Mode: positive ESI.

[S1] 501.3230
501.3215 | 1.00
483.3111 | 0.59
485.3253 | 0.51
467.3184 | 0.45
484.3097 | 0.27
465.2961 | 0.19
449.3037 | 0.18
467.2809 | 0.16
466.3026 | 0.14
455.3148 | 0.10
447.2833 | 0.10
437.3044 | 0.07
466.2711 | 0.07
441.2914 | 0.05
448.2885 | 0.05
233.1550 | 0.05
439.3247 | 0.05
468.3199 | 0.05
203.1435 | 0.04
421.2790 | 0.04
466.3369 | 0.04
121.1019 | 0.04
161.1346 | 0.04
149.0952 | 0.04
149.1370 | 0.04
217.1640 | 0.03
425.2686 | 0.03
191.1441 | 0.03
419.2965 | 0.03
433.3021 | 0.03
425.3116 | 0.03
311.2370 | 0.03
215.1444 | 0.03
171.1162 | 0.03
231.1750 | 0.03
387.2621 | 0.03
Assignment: The ion is C30H45O6+. Elutes at 240 s.

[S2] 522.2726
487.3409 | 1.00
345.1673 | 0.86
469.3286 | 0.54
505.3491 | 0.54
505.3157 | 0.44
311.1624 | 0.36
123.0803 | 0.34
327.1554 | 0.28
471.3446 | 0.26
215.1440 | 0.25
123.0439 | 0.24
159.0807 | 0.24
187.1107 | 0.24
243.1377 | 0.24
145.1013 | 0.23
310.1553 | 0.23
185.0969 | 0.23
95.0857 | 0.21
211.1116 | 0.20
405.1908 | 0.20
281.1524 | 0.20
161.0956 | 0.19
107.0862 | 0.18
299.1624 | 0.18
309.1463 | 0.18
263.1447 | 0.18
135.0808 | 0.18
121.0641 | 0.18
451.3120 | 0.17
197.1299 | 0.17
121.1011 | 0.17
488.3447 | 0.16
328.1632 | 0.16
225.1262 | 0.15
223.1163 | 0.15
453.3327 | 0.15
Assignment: Tentative composition C27H40NO9+. Elutes at 239 s.

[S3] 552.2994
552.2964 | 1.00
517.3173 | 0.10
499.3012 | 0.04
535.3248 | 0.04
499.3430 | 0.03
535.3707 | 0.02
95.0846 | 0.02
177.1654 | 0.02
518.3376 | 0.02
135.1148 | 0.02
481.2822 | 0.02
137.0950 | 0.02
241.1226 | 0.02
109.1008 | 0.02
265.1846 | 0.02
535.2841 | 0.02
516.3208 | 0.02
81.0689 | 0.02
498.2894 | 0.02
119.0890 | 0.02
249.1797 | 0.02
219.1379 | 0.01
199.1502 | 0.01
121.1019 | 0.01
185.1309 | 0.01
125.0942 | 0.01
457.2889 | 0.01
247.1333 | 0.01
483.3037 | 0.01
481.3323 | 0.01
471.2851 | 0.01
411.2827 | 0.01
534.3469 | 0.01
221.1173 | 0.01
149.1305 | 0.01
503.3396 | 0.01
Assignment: Neutral losses: HCl to 516.3208. Fragments with one fitting formula: 109.1008 C8H13+. Elutes at 239 s.

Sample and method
Source given for the study: eudicotyledons
Acquired on: Maxis II q-TOF
Preparation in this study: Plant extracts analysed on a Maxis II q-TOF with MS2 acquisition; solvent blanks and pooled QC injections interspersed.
Dataset: Various plant parts
